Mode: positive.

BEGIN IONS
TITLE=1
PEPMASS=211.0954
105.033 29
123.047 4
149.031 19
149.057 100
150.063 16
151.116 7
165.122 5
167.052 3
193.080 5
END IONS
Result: Ion formula C11H15O4+; adduct and structure open. This scan alone may not settle the call. Much of the strong signal is not assigned to this ion. Eluted at 1.7 min.

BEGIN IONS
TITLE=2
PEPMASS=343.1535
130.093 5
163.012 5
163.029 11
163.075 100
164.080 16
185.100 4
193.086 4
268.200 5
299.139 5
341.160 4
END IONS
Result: Tentatively Di(propylene glycol) dibenzoate, CC(COCC(C)OC(=O)c1ccccc1)OC(=O)c1ccccc1 (C20H22O5, [M+H]+). Eluted at 1.7 min.
Structure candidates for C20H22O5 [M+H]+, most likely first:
  0.54 Di(propylene glycol) dibenzoate, CC(COCC(C)OC(=O)c1ccccc1)OC(=O)c1ccccc1
  0.46 none of these
Fragment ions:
  m/z 163.075 C10H11O2+

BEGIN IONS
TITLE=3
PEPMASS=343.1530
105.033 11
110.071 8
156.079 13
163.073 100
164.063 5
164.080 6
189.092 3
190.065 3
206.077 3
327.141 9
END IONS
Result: Ion formula C20H23O5+; adduct and structure open. Much of the strong signal is not assigned to this ion. Eluted at 1.7 min.

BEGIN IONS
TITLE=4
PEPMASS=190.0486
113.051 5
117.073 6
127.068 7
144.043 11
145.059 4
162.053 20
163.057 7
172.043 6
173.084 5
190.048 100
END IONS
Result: Likely formula C10H7NO3 ([M+H]+, ion C10H8NO3+). Eluted at 1.7 min.

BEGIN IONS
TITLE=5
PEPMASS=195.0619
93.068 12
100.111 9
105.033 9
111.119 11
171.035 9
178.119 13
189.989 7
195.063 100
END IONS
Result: Best ion formula, uncertain: C8H12NaO4+. This scan alone may not settle the call. Eluted at 1.8 min.

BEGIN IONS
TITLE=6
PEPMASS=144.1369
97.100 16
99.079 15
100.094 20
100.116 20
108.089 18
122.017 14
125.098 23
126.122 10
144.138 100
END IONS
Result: Best ion formula, uncertain: C8H18NO+. This scan alone may not settle the call. Eluted at 1.8 min.

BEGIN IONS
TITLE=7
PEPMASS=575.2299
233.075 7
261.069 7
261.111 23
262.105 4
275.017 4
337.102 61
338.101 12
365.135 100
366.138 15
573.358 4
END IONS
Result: Best ion formula, uncertain: C31H36NaO9+. This scan alone may not settle the call. Eluted at 1.8 min.
Fragment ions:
  m/z 337.102 C18H18NaO5+

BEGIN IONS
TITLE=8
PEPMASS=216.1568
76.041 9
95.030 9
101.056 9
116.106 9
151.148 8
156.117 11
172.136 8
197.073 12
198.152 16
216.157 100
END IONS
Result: Best ion formula, uncertain: C11H22NO3+. This scan alone may not settle the call. Eluted at 1.8 min.

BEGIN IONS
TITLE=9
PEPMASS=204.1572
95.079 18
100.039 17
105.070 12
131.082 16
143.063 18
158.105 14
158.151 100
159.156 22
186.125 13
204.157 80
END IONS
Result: Losses from the precursor: CH2O2 to 158.151. Eluted at 1.8 min.

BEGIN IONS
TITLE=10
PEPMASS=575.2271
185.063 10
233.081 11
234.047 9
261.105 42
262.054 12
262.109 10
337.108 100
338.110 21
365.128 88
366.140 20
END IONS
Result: Best ion formula, uncertain: C31H36NaO9+. This scan alone may not settle the call. Eluted at 1.8 min.

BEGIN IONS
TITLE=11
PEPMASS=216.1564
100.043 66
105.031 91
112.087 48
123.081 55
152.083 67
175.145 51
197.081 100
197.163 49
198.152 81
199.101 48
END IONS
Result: Best ion formula, uncertain: C11H22NO3+. This scan alone may not settle the call. Eluted at 1.8 min.

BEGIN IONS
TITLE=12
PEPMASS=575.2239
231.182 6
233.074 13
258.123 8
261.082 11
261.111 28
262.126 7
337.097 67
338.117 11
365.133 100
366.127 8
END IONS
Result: Likely formula C31H36O9 ([M+Na]+, ion C31H36NaO9+). This scan alone may not settle the call. Eluted at 1.9 min.
Fragment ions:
  m/z 365.133 C20H22NaO5+

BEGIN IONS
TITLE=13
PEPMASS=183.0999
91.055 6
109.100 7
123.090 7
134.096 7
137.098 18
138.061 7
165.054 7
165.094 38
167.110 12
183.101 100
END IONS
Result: Best ion formula, uncertain: C10H15O3+. Eluted at 1.9 min.

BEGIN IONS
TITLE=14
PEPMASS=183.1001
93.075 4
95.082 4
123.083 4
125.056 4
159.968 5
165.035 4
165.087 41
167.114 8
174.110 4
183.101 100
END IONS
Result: Best ion formula, uncertain: C10H15O3+. Eluted at 1.9 min.

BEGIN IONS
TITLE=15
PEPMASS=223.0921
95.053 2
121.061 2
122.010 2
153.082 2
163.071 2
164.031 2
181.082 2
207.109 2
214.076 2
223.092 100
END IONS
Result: Best ion formula, uncertain: C10H16NaO4+. This scan alone may not settle the call. Eluted at 2.0 min.

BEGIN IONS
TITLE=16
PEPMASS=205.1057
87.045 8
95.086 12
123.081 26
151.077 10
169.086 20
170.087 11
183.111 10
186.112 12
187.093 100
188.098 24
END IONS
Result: Losses from the precursor: 2 H2O to 169.086. By mass alone: 87.045 C4H7O2+. Eluted at 2.0 min.

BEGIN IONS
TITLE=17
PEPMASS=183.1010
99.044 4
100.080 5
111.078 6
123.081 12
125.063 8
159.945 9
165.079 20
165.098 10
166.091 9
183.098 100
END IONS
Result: Losses from the precursor: C2H4O2 to 123.081. Eluted at 2.0 min.

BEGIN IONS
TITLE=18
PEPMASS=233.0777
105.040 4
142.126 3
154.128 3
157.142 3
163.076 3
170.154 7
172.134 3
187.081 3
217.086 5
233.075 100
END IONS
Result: Unknown. Eluted at 2.0 min.

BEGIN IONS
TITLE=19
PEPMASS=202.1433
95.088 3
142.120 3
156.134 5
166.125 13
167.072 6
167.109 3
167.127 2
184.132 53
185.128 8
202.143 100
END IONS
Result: Likely formula C10H19NO3 ([M+H]+, ion C10H20NO3+). Eluted at 2.1 min.
Fragment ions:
  m/z 184.132 C10H18NO2+ loss of H2O
  m/z 202.143 precursor

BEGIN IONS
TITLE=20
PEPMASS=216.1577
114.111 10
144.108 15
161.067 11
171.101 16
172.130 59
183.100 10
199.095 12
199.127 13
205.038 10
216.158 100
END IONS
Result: Ion formula C11H22NO3+; adduct and structure open. This scan alone may not settle the call. Eluted at 2.2 min.

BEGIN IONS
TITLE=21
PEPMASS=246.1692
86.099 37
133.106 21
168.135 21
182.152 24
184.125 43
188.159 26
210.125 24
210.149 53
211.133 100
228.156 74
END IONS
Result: Best ion formula, uncertain: C12H24NO4+. Eluted at 2.2 min.

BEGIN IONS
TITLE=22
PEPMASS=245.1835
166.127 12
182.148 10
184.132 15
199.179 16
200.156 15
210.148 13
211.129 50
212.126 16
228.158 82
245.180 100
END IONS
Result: Losses from the precursor: NH3 to 228.158, H2O + NH3 to 210.148, CH2O2 to 199.179. Eluted at 2.2 min.

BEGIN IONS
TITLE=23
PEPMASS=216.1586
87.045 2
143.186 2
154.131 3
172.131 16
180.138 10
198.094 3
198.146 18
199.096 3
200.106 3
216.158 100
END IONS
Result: Best ion formula, uncertain: C11H22NO3+. Eluted at 2.2 min.

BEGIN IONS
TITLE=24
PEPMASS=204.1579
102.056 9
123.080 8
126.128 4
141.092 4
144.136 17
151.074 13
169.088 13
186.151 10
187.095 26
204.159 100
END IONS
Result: Best ion formula, uncertain: C10H22NO3+. Eluted at 2.2 min.

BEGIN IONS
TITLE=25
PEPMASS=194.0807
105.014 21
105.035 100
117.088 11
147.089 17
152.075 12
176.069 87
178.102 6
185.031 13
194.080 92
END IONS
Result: Tentatively Betamipron, O=C(O)CCNC(=O)c1ccccc1 (C10H11NO3, [M+H]+). Eluted at 2.3 min.
Structure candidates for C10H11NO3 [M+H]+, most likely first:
  0.62 Betamipron, O=C(O)CCNC(=O)c1ccccc1
  0.38 none of these
Fragment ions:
  m/z 105.035 C7H5O+ loss of C3H7NO2
  m/z 176.069 C10H10NO2+ loss of H2O
  m/z 194.080 precursor

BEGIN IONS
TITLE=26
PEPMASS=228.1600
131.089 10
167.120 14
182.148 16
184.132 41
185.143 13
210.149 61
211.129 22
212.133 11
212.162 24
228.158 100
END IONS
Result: Best ion formula, uncertain: C12H22NO3+. Eluted at 2.3 min.

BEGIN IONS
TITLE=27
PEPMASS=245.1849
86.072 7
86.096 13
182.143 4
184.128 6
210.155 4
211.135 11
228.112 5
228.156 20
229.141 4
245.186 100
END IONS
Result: Best ion formula, uncertain: C12H25N2O3+. This scan alone may not settle the call. Eluted at 2.4 min.

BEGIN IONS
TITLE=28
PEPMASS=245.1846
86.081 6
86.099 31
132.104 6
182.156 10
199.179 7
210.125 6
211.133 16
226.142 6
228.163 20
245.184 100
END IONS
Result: Best ion formula, uncertain: C12H25N2O3+. Eluted at 2.4 min.

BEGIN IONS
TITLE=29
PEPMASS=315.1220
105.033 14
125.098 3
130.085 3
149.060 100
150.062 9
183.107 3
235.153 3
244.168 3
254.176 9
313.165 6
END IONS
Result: Likely Diethylene glycol dibenzoate, O=C(OCCOCCOC(=O)c1ccccc1)c1ccccc1 (C18H18O5, [M+H]+). This scan alone may not settle the call. Eluted at 2.4 min.
Structure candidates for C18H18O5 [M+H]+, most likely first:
  0.85 Diethylene glycol dibenzoate, O=C(OCCOCCOC(=O)c1ccccc1)c1ccccc1
  0.15 none of these
Fragment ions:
  m/z 105.033 C7H5O+ benzoyl
  m/z 149.060 C9H9O2+

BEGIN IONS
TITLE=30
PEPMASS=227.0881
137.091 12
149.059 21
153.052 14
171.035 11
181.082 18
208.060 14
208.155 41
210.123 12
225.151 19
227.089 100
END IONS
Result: Best ion formula, uncertain: C11H15O5+. This scan alone may not settle the call. Eluted at 2.4 min.

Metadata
Sample origin: Homo sapiens
Acquired on: maXis
Sample: treatment: decomposition of donor body outdoors; material: skin swab; extract: 80% methanol; clinical group: deceased; method: reverse phase C18, positive ESI, maXis II
Project: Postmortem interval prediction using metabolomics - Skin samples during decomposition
